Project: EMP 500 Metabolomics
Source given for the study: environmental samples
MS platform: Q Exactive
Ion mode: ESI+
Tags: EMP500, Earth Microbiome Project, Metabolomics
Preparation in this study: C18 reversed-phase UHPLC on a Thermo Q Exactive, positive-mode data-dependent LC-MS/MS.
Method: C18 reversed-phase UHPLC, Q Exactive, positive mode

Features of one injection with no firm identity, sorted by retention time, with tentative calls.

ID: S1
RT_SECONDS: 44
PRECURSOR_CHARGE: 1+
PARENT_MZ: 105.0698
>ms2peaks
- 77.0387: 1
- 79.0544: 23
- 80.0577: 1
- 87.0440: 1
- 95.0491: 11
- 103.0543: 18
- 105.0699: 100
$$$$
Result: Composition C8H9+; not identified further.

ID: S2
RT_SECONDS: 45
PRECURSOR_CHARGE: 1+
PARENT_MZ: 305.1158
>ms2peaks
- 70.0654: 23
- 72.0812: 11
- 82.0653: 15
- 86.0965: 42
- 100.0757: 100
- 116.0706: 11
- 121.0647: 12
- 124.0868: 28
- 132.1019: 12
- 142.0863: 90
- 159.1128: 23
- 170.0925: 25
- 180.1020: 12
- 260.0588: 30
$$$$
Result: Mass differences fit C2H7N to 260.0588. Small ions: 116.0706 C5H10NO2+, 86.0965 C5H12N+, 82.0653 C5H8N+, 72.0812 C4H10N+, 70.0654 C4H8N+. Commonly read as 86.0965 (leucine or isoleucine immonium), 70.0654 (proline immonium), though other structures fit. Tentative formulas, best first: C12H21N2O5S+, score 0.14.

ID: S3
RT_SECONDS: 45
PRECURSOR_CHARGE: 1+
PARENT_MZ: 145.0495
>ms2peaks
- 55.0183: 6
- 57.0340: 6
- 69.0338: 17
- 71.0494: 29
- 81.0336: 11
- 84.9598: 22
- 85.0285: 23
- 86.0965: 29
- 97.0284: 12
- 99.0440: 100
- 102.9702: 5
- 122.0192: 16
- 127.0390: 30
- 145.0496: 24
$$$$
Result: Mass differences fit H2O to 127.0390, CH2O2 to 99.0440, C2H4O2 to 85.0285, C2H2O3 to 71.0494. Small ions: 85.0285 C4H5O2+, 81.0336 C5H5O+, 71.0494 C4H7O+, 69.0338 C4H5O+, 57.0340 C3H5O+, 55.0183 C3H3O+.

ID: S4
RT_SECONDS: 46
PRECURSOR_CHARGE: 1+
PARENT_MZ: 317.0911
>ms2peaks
- 70.0291: 12 "C3H4NO+"
- 70.0654: 12 "C4H8N+"
- 72.0810: 11 "C4H10N+"
- 86.0965: 38 "C5H12N+"
- 88.0394: 16 "C3H6NO2+"
- 116.0277: 31 "C3H6N3S+"
- 116.0706: 24 "C5H10NO2+"
- 120.0809: 24 "C8H10N+ (loss of C3H7N3O5S)"
- 126.0121: 100 "C4H4N3S+ (loss of C7H13NO5)"
- 144.0227: 97 "C4H6N3OS+ (loss of C7H11NO4)"
- 198.0332: 12 "C7H8N3O2S+ (loss of C4H9NO3)"
- 213.0440: 16 "C7H9N4O2S+ (loss of C4H8O3)"
- 231.0550: 13 "C7H11N4O3S+ (loss of C4H6O2)"
- 317.0902: 24 "C11H17N4O5S+ precursor"
$$$$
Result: Ion C11H17N4O5S+, likely [M+H]+ of C11H16N4O5S; structure open. (p = 0.76)

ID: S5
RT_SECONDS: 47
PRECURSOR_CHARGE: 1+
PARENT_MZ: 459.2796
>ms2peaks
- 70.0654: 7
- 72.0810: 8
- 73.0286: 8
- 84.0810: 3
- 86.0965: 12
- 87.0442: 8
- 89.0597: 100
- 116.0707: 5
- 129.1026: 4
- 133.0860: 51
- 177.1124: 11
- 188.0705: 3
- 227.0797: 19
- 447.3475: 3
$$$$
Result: Small ions: 116.0707 C5H10NO2+, 89.0597 C4H9O2+, 87.0442 C4H7O2+, 86.0965 C5H12N+, 73.0286 C3H5O2+, 72.0810 C4H10N+, 70.0654 C4H8N+. Commonly read as 89.0597 (polyethylene glycol unit), though other structures fit.

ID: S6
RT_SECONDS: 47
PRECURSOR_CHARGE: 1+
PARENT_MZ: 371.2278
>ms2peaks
- 70.0654: 8
- 73.0287: 13 "C3H5O2+"
- 84.0809: 8
- 86.0964: 8
- 87.0441: 7 "C4H7O2+"
- 89.0597: 100 "C4H9O2+ (piece *CCOCCO)"
- 129.1019: 6
- 130.0862: 8
- 133.0859: 55 "C6H13O3+ (piece *CCOCCOCCO)"
- 147.1128: 7
- 177.1123: 11 "C8H17O4+ (piece *CCOCCOCCOCCO)"
- 187.1078: 8
- 327.2011: 7 "C14H31O8+ (loss of C2H4O)"
- 371.2289: 16 "C16H35O9+ precursor"
$$$$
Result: Likely Octaethylene glycol, OCCOCCOCCOCCOCCOCCOCCOCCO (C16H34O9, [M+H]+). This scan alone may not settle the call. (p = 0.82).
Candidates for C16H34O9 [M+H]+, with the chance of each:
  Octaethylene glycol, OCCOCCOCCOCCOCCOCCOCCOCCO, p=82%
  none of these, p=18%

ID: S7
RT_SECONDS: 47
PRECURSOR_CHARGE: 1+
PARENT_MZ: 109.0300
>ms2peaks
- 51.0234: 2
- 53.0391: 13 "C4H5+ (loss of C2O2)"
- 54.0424: 1
- 56.9653: 1
- 67.0546: 1
- 77.9989: 2
- 79.0545: 1
- 81.0336: 100 "C5H5O+ (loss of CO)"
- 81.0699: 2
- 82.0369: 3
- 86.0065: 2
- 87.0041: 19
- 96.0093: 2
- 109.0284: 33 "C6H5O2+ precursor"
$$$$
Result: Ion C6H5O2+, likely [M+H]+ of C6H4O2; structure open. (p = 0.80).
Candidates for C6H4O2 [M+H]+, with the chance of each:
  1,4-benzoquinone, O=C1C=CC(=O)C=C1, p=30%
  1,2-Benzoquinone, O=C1C=CC=CC1=O, p=7%
  7-oxabicyclo[2.2.1]hepta-3,5-dien-2-one, O=C1C=C2C=CC1O2, p=4%
  none of these, p=59%

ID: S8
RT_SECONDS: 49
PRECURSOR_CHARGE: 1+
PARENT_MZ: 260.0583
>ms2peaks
- 72.0810: 3
- 84.0809: 2
- 86.0965: 3
- 93.0699: 1
- 101.0710: 1
- 121.0648: 100 "C8H9O+ (loss of C2H5NO4S)"
- 122.0680: 3
- 132.1020: 2
- 138.0913: 22 "C8H12NO+ (loss of C2H2O4S)"
- 180.1018: 39 "C10H14NO2+ (piece *Oc1ccc(CCNC(C)=O)cc1)"
- 181.1052: 2
- 201.0215: 17 "C8H9O4S+ (piece *CCc1ccc(OS(=O)(=O)O)cc1)"
- 218.0482: 16 "C8H12NO4S+ (loss of C2H2O)"
- 260.0583: 33 "C10H14NO5S+ precursor"
$$$$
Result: Likely [4-(2-acetamidoethyl)phenyl] hydrogen sulfate, CC(=O)NCCc1ccc(OS(=O)(=O)O)cc1 (C10H13NO5S, [M+H]+). Class: Organic sulfuric acids and derivatives. (p = 0.74).
Candidates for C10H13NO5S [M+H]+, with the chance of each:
  [4-(2-acetamidoethyl)phenyl] hydrogen sulfate, CC(=O)NCCc1ccc(OS(=O)(=O)O)cc1, p=74%
  none of these, p=26%

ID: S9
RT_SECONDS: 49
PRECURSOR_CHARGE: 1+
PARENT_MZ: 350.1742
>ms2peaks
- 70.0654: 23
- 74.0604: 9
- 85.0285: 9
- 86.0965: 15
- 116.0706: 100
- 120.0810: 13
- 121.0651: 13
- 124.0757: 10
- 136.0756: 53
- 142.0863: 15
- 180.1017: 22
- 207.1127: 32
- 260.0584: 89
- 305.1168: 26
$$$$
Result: Mass differences fit C2H7N to 305.1168. Small ions: 121.0651 C8H9O+, 120.0810 C8H10N+, 116.0706 C5H10NO2+, 86.0965 C5H12N+, 85.0285 C4H5O2+, 74.0604 C3H8NO+, 70.0654 C4H8N+. Commonly read as 86.0965 (leucine or isoleucine immonium), 70.0654 (proline immonium), though other structures fit. Tentative formulas, best first: C14H28N3O5S+, score 0.09.

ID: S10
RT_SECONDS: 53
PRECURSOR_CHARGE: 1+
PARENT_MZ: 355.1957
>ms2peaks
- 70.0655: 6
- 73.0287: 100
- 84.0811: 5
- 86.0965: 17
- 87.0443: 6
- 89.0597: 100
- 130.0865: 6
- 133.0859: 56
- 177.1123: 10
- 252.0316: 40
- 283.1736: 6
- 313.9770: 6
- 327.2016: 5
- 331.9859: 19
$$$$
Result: Small ions: 130.0865 C6H12NO2+, 89.0597 C4H9O2+, 87.0443 C4H7O2+, 86.0965 C5H12N+, 84.0811 C5H10N+, 73.0287 C3H5O2+, 70.0655 C4H8N+. Commonly read as 89.0597 (polyethylene glycol unit), 86.0965 (leucine or isoleucine immonium), though other structures fit.

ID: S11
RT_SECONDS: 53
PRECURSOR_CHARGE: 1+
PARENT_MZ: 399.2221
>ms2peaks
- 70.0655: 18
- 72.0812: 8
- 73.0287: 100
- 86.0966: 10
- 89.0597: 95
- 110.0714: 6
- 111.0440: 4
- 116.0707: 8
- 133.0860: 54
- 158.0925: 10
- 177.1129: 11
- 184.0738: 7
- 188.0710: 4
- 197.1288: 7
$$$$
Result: Small ions: 116.0707 C5H10NO2+, 89.0597 C4H9O2+, 86.0966 C5H12N+, 73.0287 C3H5O2+, 72.0812 C4H10N+, 70.0655 C4H8N+. Commonly read as 89.0597 (polyethylene glycol unit), 70.0655 (proline immonium), though other structures fit.

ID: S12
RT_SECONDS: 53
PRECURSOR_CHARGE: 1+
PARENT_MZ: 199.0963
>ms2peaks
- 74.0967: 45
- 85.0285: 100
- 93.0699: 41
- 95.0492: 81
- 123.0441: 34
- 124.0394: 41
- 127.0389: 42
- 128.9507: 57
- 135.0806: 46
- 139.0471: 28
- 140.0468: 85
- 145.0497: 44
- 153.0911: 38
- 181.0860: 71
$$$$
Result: Mass differences fit H2O to 181.0860, CH2O2 to 153.0911, CH2O2 + H2O to 135.0806. Small ions: 135.0806 C9H11O+, 124.0394 C6H6NO2+, 93.0699 C7H9+, 85.0285 C4H5O2+.

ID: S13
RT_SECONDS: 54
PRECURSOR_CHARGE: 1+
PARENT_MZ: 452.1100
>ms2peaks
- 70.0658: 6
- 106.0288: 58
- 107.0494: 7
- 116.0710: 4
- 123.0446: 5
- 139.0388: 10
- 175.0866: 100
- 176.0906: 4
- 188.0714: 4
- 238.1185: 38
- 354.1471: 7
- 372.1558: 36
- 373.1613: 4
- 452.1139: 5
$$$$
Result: Small ions: 123.0446 C7H7O2+, 107.0494 C7H7O+, 70.0658 C4H8N+.

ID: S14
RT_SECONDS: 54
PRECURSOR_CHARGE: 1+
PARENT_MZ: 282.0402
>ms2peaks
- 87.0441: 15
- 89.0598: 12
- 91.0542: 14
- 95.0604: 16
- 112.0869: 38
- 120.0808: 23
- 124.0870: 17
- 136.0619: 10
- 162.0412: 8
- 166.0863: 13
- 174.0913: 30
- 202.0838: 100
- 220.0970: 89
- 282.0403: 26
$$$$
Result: Ion formula probably C10H13NNaO5S+. Another ion of the same compound would help confirm this.

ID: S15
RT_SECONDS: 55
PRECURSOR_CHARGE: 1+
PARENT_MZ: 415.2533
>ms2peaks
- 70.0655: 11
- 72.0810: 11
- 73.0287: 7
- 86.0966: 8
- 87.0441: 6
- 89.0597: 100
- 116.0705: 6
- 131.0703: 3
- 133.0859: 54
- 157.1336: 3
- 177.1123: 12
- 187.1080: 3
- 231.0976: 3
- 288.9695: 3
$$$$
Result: Small ions: 116.0705 C5H10NO2+, 89.0597 C4H9O2+, 87.0441 C4H7O2+, 86.0966 C5H12N+, 73.0287 C3H5O2+, 72.0810 C4H10N+, 70.0655 C4H8N+. Commonly read as 89.0597 (polyethylene glycol unit), though other structures fit.

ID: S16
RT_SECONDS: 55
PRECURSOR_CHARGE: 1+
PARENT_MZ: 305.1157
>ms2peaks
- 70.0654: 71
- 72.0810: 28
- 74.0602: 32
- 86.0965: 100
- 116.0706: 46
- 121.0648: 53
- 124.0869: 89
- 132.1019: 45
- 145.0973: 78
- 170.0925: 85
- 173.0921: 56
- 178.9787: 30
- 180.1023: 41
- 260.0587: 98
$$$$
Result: Mass differences fit C2H7N to 260.0587. Small ions: 116.0706 C5H10NO2+, 86.0965 C5H12N+, 74.0602 C3H8NO+, 72.0810 C4H10N+, 70.0654 C4H8N+. Commonly read as 86.0965 (leucine or isoleucine immonium), 70.0654 (proline immonium), though other structures fit.

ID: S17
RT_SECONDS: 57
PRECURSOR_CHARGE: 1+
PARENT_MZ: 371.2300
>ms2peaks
- 70.0654: 8
- 72.0811: 3
- 73.0286: 11 "C3H5O2+"
- 86.0965: 6
- 87.0442: 7 "C4H7O2+"
- 89.0597: 100 "C4H9O2+"
- 133.0859: 56 "C6H13O3+"
- 175.0858: 5
- 177.1123: 12 "C8H17O4+ (loss of C8H18O5)"
- 196.0826: 4
- 271.0743: 4
- 291.1440: 4
- 300.1028: 5
- 327.2012: 7 "C14H31O8+ (loss of C2H4O)"
$$$$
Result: Likely Octaethylene glycol, OCCOCCOCCOCCOCCOCCOCCOCCO or a close isomer (C16H34O9, [M+H]+). (p = 0.75).
Candidates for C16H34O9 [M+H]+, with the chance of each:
  Octaethylene glycol, OCCOCCOCCOCCOCCOCCOCCOCCO, p=45%
  none of these, p=55%

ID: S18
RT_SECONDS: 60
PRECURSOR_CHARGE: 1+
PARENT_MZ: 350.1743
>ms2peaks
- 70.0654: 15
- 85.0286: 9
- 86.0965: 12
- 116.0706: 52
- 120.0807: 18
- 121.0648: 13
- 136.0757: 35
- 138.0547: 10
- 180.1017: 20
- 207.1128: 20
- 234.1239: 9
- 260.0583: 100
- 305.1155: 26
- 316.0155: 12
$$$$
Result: Mass differences fit C2H7N to 305.1155. Small ions: 120.0807 C8H10N+, 116.0706 C5H10NO2+, 86.0965 C5H12N+, 85.0286 C4H5O2+, 70.0654 C4H8N+. Commonly read as 120.0807 (phenylalanine immonium), though other structures fit.

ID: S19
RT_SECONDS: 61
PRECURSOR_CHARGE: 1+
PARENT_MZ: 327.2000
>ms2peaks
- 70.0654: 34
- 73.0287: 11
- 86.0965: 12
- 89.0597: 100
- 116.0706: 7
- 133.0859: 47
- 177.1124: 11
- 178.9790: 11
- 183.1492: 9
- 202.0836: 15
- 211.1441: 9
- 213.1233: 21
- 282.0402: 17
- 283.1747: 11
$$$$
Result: Small ions: 116.0706 C5H10NO2+, 89.0597 C4H9O2+, 86.0965 C5H12N+, 73.0287 C3H5O2+, 70.0654 C4H8N+. Commonly read as 89.0597 (polyethylene glycol unit), 70.0654 (proline immonium), though other structures fit.

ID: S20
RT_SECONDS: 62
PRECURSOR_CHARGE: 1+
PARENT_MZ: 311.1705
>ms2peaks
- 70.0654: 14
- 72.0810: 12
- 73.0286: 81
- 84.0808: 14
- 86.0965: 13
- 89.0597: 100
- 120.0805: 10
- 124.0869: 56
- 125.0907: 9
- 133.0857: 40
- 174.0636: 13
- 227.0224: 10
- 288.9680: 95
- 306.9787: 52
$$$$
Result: Small ions: 120.0805 C8H10N+, 89.0597 C4H9O2+, 86.0965 C5H12N+, 84.0808 C5H10N+, 73.0286 C3H5O2+, 72.0810 C4H10N+, 70.0654 C4H8N+. Commonly read as 89.0597 (polyethylene glycol unit), though other structures fit.

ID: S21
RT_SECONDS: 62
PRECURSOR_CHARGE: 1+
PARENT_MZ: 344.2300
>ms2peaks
- 70.0654: 20
- 72.0810: 32
- 84.0444: 10
- 84.0809: 7
- 86.0964: 35
- 87.0438: 8 "C4H7O2+"
- 89.0597: 98 "C4H9O2+"
- 116.0706: 21
- 129.1018: 9
- 130.0863: 8
- 133.0859: 55 "C6H13O3+"
- 136.0757: 100
- 177.1122: 12 "C8H17O4+ (loss of C6H17NO4)"
- 327.2005: 25 "C14H31O8+ (loss of NH3)"
$$$$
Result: Ion formula probably C14H34NO8+. (p = 0.57)

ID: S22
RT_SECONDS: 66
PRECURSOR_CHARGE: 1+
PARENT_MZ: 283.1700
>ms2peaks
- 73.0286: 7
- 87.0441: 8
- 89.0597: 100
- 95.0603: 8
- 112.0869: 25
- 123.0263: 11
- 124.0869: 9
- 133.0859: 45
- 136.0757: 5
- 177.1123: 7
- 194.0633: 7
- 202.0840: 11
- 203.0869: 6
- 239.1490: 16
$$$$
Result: Small ions: 95.0603 C5H7N2+, 89.0597 C4H9O2+, 87.0441 C4H7O2+, 73.0286 C3H5O2+. Commonly read as 89.0597 (polyethylene glycol unit), though other structures fit.

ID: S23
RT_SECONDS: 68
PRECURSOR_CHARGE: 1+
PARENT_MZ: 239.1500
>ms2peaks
- 73.0286: 8 "C3H5O2+ (loss of C7H18O4)"
- 86.0964: 3
- 87.0442: 3
- 89.0597: 100 "C4H9O2+ (piece *CCOCCO)"
- 90.0630: 2
- 105.0335: 2
- 107.0700: 3
- 120.0807: 2
- 133.0859: 38 "C6H13O3+ (piece *CCOCCOCCO)"
- 151.0964: 3
- 163.0750: 2
- 177.1125: 4
- 195.1227: 12 "C8H19O5+ (loss of C2H4O)"
- 239.1494: 6 "C10H23O6+ precursor"
$$$$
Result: Likely pentaethylene glycol, OCCOCCOCCOCCOCCO (C10H22O6, [M+H]+). Class: Organooxygen compounds. (p = 0.87).
Candidates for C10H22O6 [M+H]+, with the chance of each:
  pentaethylene glycol, OCCOCCOCCOCCOCCO, p=87%
  none of these, p=13%

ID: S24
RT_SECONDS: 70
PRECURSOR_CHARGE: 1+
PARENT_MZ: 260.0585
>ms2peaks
- 70.0654: 3
- 84.0809: 3
- 86.0966: 4
- 114.0550: 6 "C5H8NO2+ (loss of C5H6O3S)"
- 121.0648: 100 "C8H9O+ (loss of C2H5NO4S)"
- 122.0681: 3
- 138.0913: 29 "C8H12NO+ (loss of C2H2O4S)"
- 142.0499: 4 "C6H8NO3+ (loss of C4H6O2S)"
- 160.0605: 6 "C6H10NO4+ (loss of C4H4OS)"
- 180.1019: 43 "C10H14NO2+ (piece *Oc1ccc(CCNC(C)=O)cc1)"
- 197.1285: 5
- 201.0215: 17 "C8H9O4S+ (piece *CCc1ccc(OS(=O)(=O)O)cc1)"
- 218.0483: 16 "C8H12NO4S+ (loss of C2H2O)"
- 260.0584: 34 "C10H14NO5S+ precursor"
$$$$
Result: Likely [4-(2-acetamidoethyl)phenyl] hydrogen sulfate, CC(=O)NCCc1ccc(OS(=O)(=O)O)cc1 (C10H13NO5S, [M+H]+). Class: Organic sulfuric acids and derivatives. (p = 0.73).
Candidates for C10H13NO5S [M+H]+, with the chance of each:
  [4-(2-acetamidoethyl)phenyl] hydrogen sulfate, CC(=O)NCCc1ccc(OS(=O)(=O)O)cc1, p=73%
  none of these, p=27%

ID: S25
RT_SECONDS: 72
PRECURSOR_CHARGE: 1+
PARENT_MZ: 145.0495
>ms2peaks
- 55.0183: 6 "C3H3O+ (loss of C3H6O3)"
- 57.0340: 7 "C3H5O+ (loss of C3H4O3)"
- 69.0338: 17 "C4H5O+ (loss of C2H4O3)"
- 71.0494: 29 "C4H7O+ (loss of C2H2O3)"
- 81.0337: 11 "C5H5O+ (loss of CH2O2 + H2O)"
- 84.9598: 31
- 85.0285: 23 "C4H5O2+ (loss of C2H4O2)"
- 97.0285: 12 "C5H5O2+ (loss of CH4O2)"
- 99.0441: 100 "C5H7O2+ (loss of CH2O2)"
- 102.9703: 7
- 109.0284: 4 "C6H5O2+ (loss of 2 H2O)"
- 122.0193: 21
- 127.0390: 29 "C6H7O3+ (loss of H2O)"
- 145.0496: 25 "C6H9O4+ precursor"
$$$$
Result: Ion formula probably C6H9O4+. (p = 0.88)

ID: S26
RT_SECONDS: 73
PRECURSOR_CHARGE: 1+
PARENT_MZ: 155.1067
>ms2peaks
- 67.0546: 31 "C5H7+ (loss of C4H8O2)"
- 72.9374: 47
- 81.0700: 43 "C6H9+ (loss of C3H6O2)"
- 90.9478: 21
- 95.0492: 58 "C6H7O+ (loss of C3H8O)"
- 95.0856: 25 "C7H11+ (loss of C2H4O2)"
- 97.0648: 44 "C6H9O+ (loss of C3H6O)"
- 99.0441: 27 "C5H7O2+ (loss of C4H8)"
- 109.0649: 36 "C7H9O+ (loss of C2H6O)"
- 111.0442: 30 "C6H7O2+ (loss of C3H8)"
- 113.9637: 100
- 131.9743: 46
- 137.0598: 19
- 155.1066: 44 "C9H15O2+ precursor"
$$$$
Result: Ion C9H15O2+, likely [M+H]+ of C9H14O2; structure open. (p = 0.89)

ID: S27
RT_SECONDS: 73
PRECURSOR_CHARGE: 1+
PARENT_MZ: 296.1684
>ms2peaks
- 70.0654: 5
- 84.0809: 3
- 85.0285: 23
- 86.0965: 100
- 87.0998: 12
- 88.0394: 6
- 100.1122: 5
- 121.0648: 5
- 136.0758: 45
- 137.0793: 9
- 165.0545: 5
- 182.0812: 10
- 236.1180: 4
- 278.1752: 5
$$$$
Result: Tentatively H-Leu-Tyr-OH, CC(C)CC(N)C(=O)NC(Cc1ccc(O)cc1)C(=O)O or a related isomer (C15H22N2O4, [M+H]+). What was isolated is the M+1 isotope of that ion. (p = 0.53)

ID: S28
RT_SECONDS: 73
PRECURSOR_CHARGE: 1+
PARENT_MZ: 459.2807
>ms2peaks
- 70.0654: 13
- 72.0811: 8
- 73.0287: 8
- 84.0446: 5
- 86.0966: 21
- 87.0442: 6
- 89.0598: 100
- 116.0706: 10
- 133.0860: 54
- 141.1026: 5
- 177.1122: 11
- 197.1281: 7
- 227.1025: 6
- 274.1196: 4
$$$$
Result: Small ions: 116.0706 C5H10NO2+, 89.0598 C4H9O2+, 87.0442 C4H7O2+, 86.0966 C5H12N+, 84.0446 C4H6NO+, 73.0287 C3H5O2+, 72.0811 C4H10N+, 70.0654 C4H8N+. Commonly read as 89.0598 (polyethylene glycol unit), 86.0966 (leucine or isoleucine immonium), though other structures fit. Tentative formulas, best first: C21H39N4O7+, score 0.10.

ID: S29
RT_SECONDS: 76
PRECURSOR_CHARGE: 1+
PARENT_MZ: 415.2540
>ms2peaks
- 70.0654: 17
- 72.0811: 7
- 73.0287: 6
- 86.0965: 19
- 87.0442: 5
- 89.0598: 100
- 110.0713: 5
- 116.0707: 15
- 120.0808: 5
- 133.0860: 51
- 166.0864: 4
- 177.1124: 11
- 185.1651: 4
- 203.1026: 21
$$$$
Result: Small ions: 116.0707 C5H10NO2+, 89.0598 C4H9O2+, 87.0442 C4H7O2+, 86.0965 C5H12N+, 73.0287 C3H5O2+, 72.0811 C4H10N+, 70.0654 C4H8N+. Commonly read as 89.0598 (polyethylene glycol unit), 86.0965 (leucine or isoleucine immonium), 70.0654 (proline immonium), though other structures fit. Tentative formulas, best first: C19H35N4O6+, score 0.15.
